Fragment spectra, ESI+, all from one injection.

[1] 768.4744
689.523/64
688.519/232
672.501/46
671.494/126 C34H71O12+ (loss of H3NO3S)
301.273/52 C18H37O3+
257.247/74 C16H33O2+
229.143/36
221.138/39
177.112/192 C8H17O4+
133.086/522 C6H13O3+
131.070/35
130.086/60
117.091/93 C6H13O2+
97.101/41 C7H13+
90.063/29
89.060/999 C4H9O2+
87.044/138 C4H7O2+
85.101/175 C6H13+
73.065/92 C4H9O+
71.086/246 C5H11+
59.049/35
57.070/226 C4H9+
-> Best ion formula, uncertain: C34H74NO15S+. tR 407 s.
Structure candidates for C34H70O15S [M+NH4]+, most likely first: CCCCCCCCCCCCOCCOCCOCCOCCOCCOCCOCCOCCOCCOCCOCCOS(=O)(=O)O 0.49; none of these 0.51

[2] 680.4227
601.471/50
600.468/258
584.444/44
583.441/239 C30H63O10+ (loss of H3NO3S)
415.253/40 C18H39O10+
301.273/59 C18H37O3+
257.247/74 C16H33O2+
221.138/44 C10H21O5+
184.073/27
177.112/185 C8H17O4+
133.086/537 C6H13O3+
130.086/37
117.091/67 C6H13O2+
111.117/31
99.117/39
97.101/42 C7H13+
89.060/999 C4H9O2+
87.044/75 C4H7O2+
85.101/178 C6H13+
73.065/73 C4H9O+
71.086/224 C5H11+
57.070/238 C4H9+
-> [M+NH4]+ of C30H62O13S; a weak lead is CCCCCCCCCCCCOCCOCCOCCOCCOCCOCCOCCOCCOCCOS(=O)(=O)O or something close to it. Class: Organic sulfuric acids and derivatives. tR 404 s.
Structure candidates for C30H62O13S [M+NH4]+, most likely first: CCCCCCCCCCCCOCCOCCOCCOCCOCCOCCOCCOCCOCCOS(=O)(=O)O 0.56; none of these 0.44

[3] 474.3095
378.329/135
377.326/999 C21H45O5+ (loss of H3NO3S)
195.123/512 C8H19O5+
177.112/119 C8H17O4+
175.096/117 C8H15O4+
151.096/63 C6H15O4+
133.086/469 C6H13O3+
129.054/59 C6H9O3+
109.101/70 C8H13+
107.085/65 C8H11+
107.070/72 C4H11O3+
101.060/85 C5H9O2+
97.101/80 C7H13+
95.085/107 C7H11+
89.060/957 C4H9O2+
87.044/59 C4H7O2+
85.101/186 C6H13+
83.085/123 C6H11+
81.070/97 C6H9+
71.086/284 C5H11+
69.070/98 C5H9+
57.070/278 C4H9+
-> Ion C21H48NO8S+, likely [M+NH4]+ of C21H44O8S; structure open. tR 424 s.
Structure candidates for C21H44O8S [M+NH4]+, most likely first: CCCCCCCCCCCCCOCCOCCOCCOCCOS(=O)(=O)O 0.43; none of these 0.57

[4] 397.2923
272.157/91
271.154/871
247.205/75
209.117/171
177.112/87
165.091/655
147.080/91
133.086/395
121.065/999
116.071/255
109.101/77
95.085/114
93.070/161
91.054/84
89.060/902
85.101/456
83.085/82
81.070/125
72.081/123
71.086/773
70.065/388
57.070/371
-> Fragments with one fitting formula: 133.086 C6H13O3+, 121.065 C8H9O+, 116.071 C5H10NO2+, 109.101 C8H13+, 95.085 C7H11+, 93.070 C7H9+, 91.054 C7H7+, 89.060 C4H9O2+, 85.101 C6H13+, 83.085 C6H11+, 81.070 C6H9+, 72.081 C4H10N+, 71.086 C5H11+, 70.065 C4H8N+, 57.070 C4H9+. Possible markers: 133.086 (polyethylene glycol unit), 89.060 (polyethylene glycol unit), 70.065 (proline immonium). tR 427 s.

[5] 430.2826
413.307/94
334.303/107
333.299/800 C19H41O4+ (loss of H3NO3S)
326.332/155
151.096/928 C6H15O4+
143.070/166 C7H11O3+
133.086/313 C6H13O3+
121.101/118 C9H13+
109.101/177 C8H13+
107.085/120 C8H11+
99.044/146 C5H7O2+
97.101/133 C7H13+
95.085/241 C7H11+
89.060/999 C4H9O2+
87.044/98 C4H7O2+
85.101/232 C6H13+
83.085/133 C6H11+
81.070/225 C6H9+
71.086/389 C5H11+
69.070/189 C5H9+
67.054/107 C5H7+
57.070/344 C4H9+
-> Best ion formula, uncertain: C19H44NO7S+. tR 424 s.
Structure candidates for C19H40O7S [M+NH4]+, most likely first: 2-[2-(2-tridecoxyethoxy)ethoxy]ethyl hydrogen sulfate, CCCCCCCCCCCCCOCCOCCOCCOS(=O)(=O)O 0.32; none of these 0.68

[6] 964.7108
964.708/20 C48H102NO17+ precursor
349.259/16
291.216/46 C15H31O5+
233.174/166 C12H25O4+
176.136/16
175.133/427 C9H19O3+
173.117/16
159.138/16
158.117/48 C8H16NO2+
157.122/23
135.101/13
133.086/17
118.094/22
117.091/999 C6H13O2+
115.075/160 C6H11O2+
101.096/48 C6H13O+
100.076/24
99.080/78 C6H11O+
97.065/21
89.060/20
87.044/50 C4H7O2+
81.070/12
-> [M+NH4]+ of C48H98O17, probably CC(O)COC(C)COC(C)COC(C)COC(C)COC(C)COC(C)COC(C)COC(C)COC(C)COC(C)COC(C)COC(C)COC(C)COC(C)COC(C)CO. Class: Organooxygen compounds. tR 436 s.
Structure candidates for C48H98O17 [M+NH4]+, most likely first: CC(O)COC(C)COC(C)COC(C)COC(C)COC(C)COC(C)COC(C)COC(C)COC(C)COC(C)COC(C)COC(C)COC(C)COC(C)COC(C)CO 0.75; none of these 0.25

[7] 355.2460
355.245/999 C18H36NaO5+ precursor
314.269/35
229.195/25 C17H25+
219.210/63 C16H27+
149.132/19 C11H17+
135.117/55 C10H15+
123.117/27 C9H15+
121.101/71 C9H13+
109.101/41 C8H13+
107.085/26 C8H11+
97.101/25 C7H13+
95.085/78 C7H11+
93.070/29 C7H9+
90.055/280
85.101/21 C6H13+
83.085/33 C6H11+
81.070/60 C6H9+
76.039/56
71.086/31 C5H11+
69.070/35 C5H9+
67.054/33 C5H7+
57.070/40 C4H9+
-> Ion C18H36NaO5+, likely [M+Na]+ of C18H36O5; structure open. Another ion of the same compound would help confirm this. tR 439 s.

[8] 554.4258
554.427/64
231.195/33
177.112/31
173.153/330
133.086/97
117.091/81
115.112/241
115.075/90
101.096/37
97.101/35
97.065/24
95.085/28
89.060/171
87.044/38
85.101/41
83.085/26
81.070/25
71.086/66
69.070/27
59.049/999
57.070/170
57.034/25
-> Candidate ion formulas, none certain: C28H60NO9+ 0.81. Top candidate: [M+NH4]+ of C28H56O9. Under C28H60NO9+: peaks explained: 173.153 C10H21O2+, 133.086 C6H13O3+, 117.091 C6H13O2+, 115.112 C7H15O+, 115.075 C6H11O2+, 89.060 C4H9O2+, 85.101 C6H13+, 71.086 C5H11+, 59.049 C3H7O+, 57.070 C4H9+. tR 428 s.

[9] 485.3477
485.343/147 C27H49O7+ precursor
359.206/186 C18H31O7+
315.179/35
291.231/223 C19H31O2+
247.205/181 C17H27O+
209.117/107 C12H17O3+
177.112/148
165.091/301 C10H13O2+
149.096/44 C10H13O+
147.080/92 C10H11O+
133.086/605
130.086/67
121.065/438 C8H9O+
95.085/56 C7H11+
93.070/63 C7H9+
89.060/999
87.044/97 C4H7O2+
85.101/283 C6H13+
81.070/53 C6H9+
71.086/448 C5H11+
69.070/41 C5H9+
57.070/221 C4H9+
-> [M+H]+ of C27H48O7; a weak lead is CCCCCCCCCc1ccc(OCCOCCOCCOCCOCCOCCO)cc1 or something close to it. tR 426 s.
Structure candidates for C27H48O7 [M+H]+, most likely first: CCCCCCCCCc1ccc(OCCOCCOCCOCCOCCOCCO)cc1 0.32; CCCCCCC(C)(C)c1ccc(OCCOCCOCCOCCOCCOCCO)cc1 0.12; CCC(C)CCC(CC)c1ccc(OCCOCCOCCOCCOCCOCCO)cc1 0.04; none of these 0.52

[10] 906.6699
906.671/15 C45H96NO16+ precursor
349.258/17
291.216/45 C15H31O5+
233.175/157 C12H25O4+
176.136/23
175.133/429 C9H19O3+
173.117/12
159.138/17
158.117/49 C8H16NO2+
157.122/20
135.101/12
133.086/16
118.094/31
117.091/999 C6H13O2+
115.075/132 C6H11O2+
101.096/43 C6H13O+
100.076/32
99.080/66 C6H11O+
97.065/18
89.060/21
87.044/46 C4H7O2+
81.070/11
-> [M+NH4]+ of C45H92O16, probably CC(O)COC(C)COC(C)COC(C)COC(C)COC(C)COC(C)COC(C)COC(C)COC(C)COC(C)COC(C)COC(C)COC(C)COC(C)CO. Class: Organooxygen compounds. tR 418 s.
Structure candidates for C45H92O16 [M+NH4]+, most likely first: CC(O)COC(C)COC(C)COC(C)COC(C)COC(C)COC(C)COC(C)COC(C)COC(C)COC(C)COC(C)COC(C)COC(C)COC(C)CO 0.77; none of these 0.23

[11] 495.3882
327.200/31
257.247/29
177.112/125 C8H17O4+
169.195/20
133.086/473 C6H13O3+
130.086/38
117.091/54 C6H13O2+
113.132/21
111.117/28
107.070/20
99.117/37
97.101/37
90.063/18
89.060/999 C4H9O2+
87.044/43 C4H7O2+
85.101/198 C6H13+
83.085/24
73.065/66 C4H9O+
71.086/276 C5H11+
69.070/26
59.049/51 C3H7O+
57.070/292 C4H9+
-> [M+H]+ of C26H54O8; a weak lead is Dodecylheptaglycol, CCCCCCCCCCCCOCCOCCOCCOCCOCCOCCOCCO or something close to it. tR 438 s.
Structure candidates for C26H54O8 [M+H]+, most likely first: Dodecylheptaglycol, CCCCCCCCCCCCOCCOCCOCCOCCOCCOCCOCCO 0.50; none of these 0.50

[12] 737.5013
737.501/999 C36H74NaO13+ precursor
658.510/7
284.267/6
283.263/28 C18H35O2+
177.112/20 C8H17O4+
133.086/54 C6H13O3+
131.070/7 C6H11O3+
130.086/6
117.091/9 C6H13O2+
102.068/5
101.060/5 C5H9O2+
95.085/6 C7H11+
89.060/106 C4H9O2+
87.044/32 C4H7O2+
85.101/9 C6H13+
81.070/6 C6H9+
80.054/5
73.065/11 C4H9O+
73.028/18 C3H5O2+
71.086/12 C5H11+
59.049/15 C3H7O+
57.070/13 C4H9+
-> Ion C36H74NaO13+, likely [M+Na]+ of C36H74O13; structure open. Another ion of the same compound would help confirm this. tR 433 s.

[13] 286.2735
286.274/284 C17H36NO2+ precursor
269.244/33
268.263/177 C17H34NO+ (loss of H2O)
231.210/36
123.117/29
121.101/34
113.096/30
113.060/68 C6H9O2+
111.117/33
109.101/57 C8H13+
97.101/52 C7H13+
95.085/104 C7H11+
85.101/60 C6H13+
83.085/54 C6H11+
81.070/68 C6H9+
76.076/999 C3H10NO+
76.039/109 C2H6NO2+
71.086/78 C5H11+
69.070/61 C5H9+
67.054/27
58.065/709 C3H8N+
57.070/95 C4H9+
-> [M+H]+ of C17H35NO2; a weak lead is N-(2-hydroxypropyl)tetradecanamide, CCCCCCCCCCCCCC(=O)NCC(C)O or something close to it. tR 413 s.
Structure candidates for C17H35NO2 [M+H]+, most likely first: N-(2-hydroxypropyl)tetradecanamide, CCCCCCCCCCCCCC(=O)NCC(C)O 0.56; none of these 0.44

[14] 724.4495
645.497/59
644.494/256
628.470/48
627.467/191 C32H67O11+ (loss of H3NO3S)
459.279/31
301.273/49 C18H37O3+
257.247/80 C16H33O2+
221.138/40 C10H21O5+
177.112/193 C8H17O4+
133.086/548 C6H13O3+
131.070/27
130.086/41
117.091/86 C6H13O2+
99.117/39
97.101/42 C7H13+
89.060/999 C4H9O2+
87.044/107 C4H7O2+
85.101/171 C6H13+
83.085/31
73.065/89 C4H9O+
71.086/237 C5H11+
57.070/245 C4H9+
-> [M+NH4]+ of C32H66O14S; a weak lead is CCCCCCCCCCCCOCCOCCOCCOCCOCCOCCOCCOCCOCCOCCOS(=O)(=O)O or something close to it. tR 406 s.
Structure candidates for C32H66O14S [M+NH4]+, most likely first: CCCCCCCCCCCCOCCOCCOCCOCCOCCOCCOCCOCCOCCOCCOS(=O)(=O)O 0.64; none of these 0.36

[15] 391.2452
391.245/951 C21H36NaO5+ precursor
320.227/79
319.224/672 C18H32NaO3+ (loss of C3H4O2)
301.214/60 C18H30NaO2+ (loss of C3H6O3)
241.216/46 C15H29O2+
190.050/22
167.034/141 C8H7O4+
163.097/31
150.027/43
149.023/999 C8H5O3+
135.117/20
133.086/22
103.039/28
95.085/36
89.060/50
87.044/29
85.101/30
85.065/26
81.070/30
71.086/210 C5H11+
69.070/23
57.070/157 C4H9+
-> Best ion formula, uncertain: C21H36NaO5+. tR 443 s.

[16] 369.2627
369.261/64 C21H37O5+ precursor
327.078/89
279.232/149 C18H31O2+ (loss of C3H6O3)
251.237/183 C17H31O+
184.141/69
183.138/999 C11H19O2+
169.158/122 C11H21O+
169.122/83 C10H17O2+
149.023/83 C8H5O3+
141.127/78 C9H17O+
135.117/38
123.117/56 C9H15+
121.101/55 C9H13+
109.101/105 C8H13+
106.050/82
95.085/170 C7H11+
83.085/42 C6H11+
81.070/150 C6H9+
71.086/70 C5H11+
69.070/50 C5H9+
67.054/93 C5H7+
57.070/90 C4H9+
-> Best ion formula, uncertain: C21H37O5+. A better scan would help confirm this. tR 440 s.

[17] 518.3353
438.379/46
422.356/102
421.352/888 C23H49O6+ (loss of H3NO3S)
271.263/52 C17H35O2+
239.149/269 C10H23O6+
177.112/118 C8H17O4+
151.096/45 C6H15O4+
133.086/571 C6H13O3+
130.086/50
117.091/42 C6H13O2+
103.039/54 C4H7O3+
97.101/57 C7H13+
95.085/44 C7H11+
89.060/999 C4H9O2+
87.044/61 C4H7O2+
85.101/175 C6H13+
83.085/49 C6H11+
81.070/41 C6H9+
71.086/283 C5H11+
69.070/44 C5H9+
59.049/88 C3H7O+
57.070/244 C4H9+
-> [M+NH4]+ of C23H48O9S; a weak lead is CCCCCCCCCCCCCOCCOCCOCCOCCOCCOS(=O)(=O)O or something close to it. Class: Organic sulfuric acids and derivatives. tR 428 s.
Structure candidates for C23H48O9S [M+NH4]+, most likely first: CCCCCCCCCCCCCOCCOCCOCCOCCOCCOS(=O)(=O)O 0.62; none of these 0.38

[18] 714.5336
215.164/71 C12H23O3+
177.112/49 C8H17O4+
175.133/49 C9H19O3+
173.081/43 C8H13O4+
158.126/24
157.122/566 C9H17O2+
133.086/171 C6H13O3+
117.091/117 C6H13O2+
115.075/174 C6H11O2+
101.096/71 C6H13O+
99.080/265 C6H11O+
97.065/35
89.060/324 C4H9O2+
87.044/77 C4H7O2+
85.101/56 C6H13+
81.070/74 C6H9+
73.065/34
71.086/74 C5H11+
69.070/26
59.049/344 C3H7O+
57.070/84 C4H9+
57.034/999 C3H5O+
-> Ion C36H76NO12+, likely [M+NH4]+ of C36H72O12; structure open. tR 432 s.
Structure candidates for C36H72O12 [M+NH4]+, most likely first: C=CCOC(C)COC(C)COC(C)COC(C)COC(C)COC(C)COC(C)COC(C)COC(C)COC(C)COC(C)CO (in silico) 0.05; C=CCOCC(C)OCC(C)OCC(C)OCC(C)OCC(C)OCC(C)OCC(C)OCC(C)OCC(C)OCC(C)OCC(C)O (in silico) 0.05; none of these 0.90

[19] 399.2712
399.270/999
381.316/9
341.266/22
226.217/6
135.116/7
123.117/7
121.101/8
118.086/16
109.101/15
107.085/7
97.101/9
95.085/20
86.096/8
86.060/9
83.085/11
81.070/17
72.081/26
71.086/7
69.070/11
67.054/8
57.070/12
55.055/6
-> Fragments with one fitting formula: 135.116 C10H15+, 123.117 C9H15+, 121.101 C9H13+, 118.086 C5H12NO2+, 109.101 C8H13+, 107.085 C8H11+, 97.101 C7H13+, 95.085 C7H11+, 86.096 C5H12N+, 86.060 C4H8NO+, 83.085 C6H11+, 81.070 C6H9+, 72.081 C4H10N+, 71.086 C5H11+, 69.070 C5H9+, 67.054 C5H7+, 57.070 C4H9+, 55.055 C4H7+. Possible markers: 86.096 (leucine or isoleucine immonium). tR 439 s.

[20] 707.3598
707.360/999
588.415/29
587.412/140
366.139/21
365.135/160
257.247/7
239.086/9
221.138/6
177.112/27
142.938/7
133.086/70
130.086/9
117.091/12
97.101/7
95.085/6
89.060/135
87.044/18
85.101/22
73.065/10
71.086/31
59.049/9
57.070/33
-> Fragments with one fitting formula: 133.086 C6H13O3+, 130.086 C6H12NO2+, 117.091 C6H13O2+, 89.060 C4H9O2+, 87.044 C4H7O2+, 85.101 C6H13+, 73.065 C4H9O+, 71.086 C5H11+, 59.049 C3H7O+, 57.070 C4H9+. Possible markers: 133.086 (polyethylene glycol unit), 89.060 (polyethylene glycol unit). tR 405 s.

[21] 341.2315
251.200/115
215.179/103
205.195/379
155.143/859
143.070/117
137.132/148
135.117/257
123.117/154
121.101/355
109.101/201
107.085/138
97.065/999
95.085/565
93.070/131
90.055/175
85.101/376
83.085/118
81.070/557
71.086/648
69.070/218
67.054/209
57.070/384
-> Fragments with one fitting formula: 155.143 C10H19O+, 143.070 C7H11O3+, 137.132 C10H17+, 135.117 C10H15+, 123.117 C9H15+, 121.101 C9H13+, 109.101 C8H13+, 107.085 C8H11+, 97.065 C6H9O+, 95.085 C7H11+, 93.070 C7H9+, 90.055 C3H8NO2+, 85.101 C6H13+, 83.085 C6H11+, 81.070 C6H9+, 71.086 C5H11+, 69.070 C5H9+, 67.054 C5H7+, 57.070 C4H9+. tR 414 s.

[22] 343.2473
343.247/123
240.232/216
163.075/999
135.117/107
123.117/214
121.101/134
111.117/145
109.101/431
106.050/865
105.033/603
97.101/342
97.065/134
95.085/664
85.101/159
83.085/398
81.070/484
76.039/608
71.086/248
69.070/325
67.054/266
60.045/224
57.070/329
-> Fragments with one fitting formula: 135.117 C10H15+, 123.117 C9H15+, 121.101 C9H13+, 111.117 C8H15+, 109.101 C8H13+, 106.050 C3H8NO3+, 97.101 C7H13+, 97.065 C6H9O+, 95.085 C7H11+, 85.101 C6H13+, 83.085 C6H11+, 81.070 C6H9+, 76.039 C2H6NO2+, 71.086 C5H11+, 69.070 C5H9+, 67.054 C5H7+, 60.045 C2H6NO+, 57.070 C4H9+. tR 426 s.

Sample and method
Source given for the study: built environment
Mass spectrometer: Q Exactive
Study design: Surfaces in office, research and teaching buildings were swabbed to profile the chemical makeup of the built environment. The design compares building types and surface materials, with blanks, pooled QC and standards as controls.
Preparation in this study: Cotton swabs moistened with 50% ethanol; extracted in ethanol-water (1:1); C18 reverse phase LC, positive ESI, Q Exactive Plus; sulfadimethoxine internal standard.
Sample metadata: extract: 50% ethanol; method: C18 positive ESI Q Exactive Plus; setting: research building; surface location: door_handle_lab; material: metal surface swab
Study: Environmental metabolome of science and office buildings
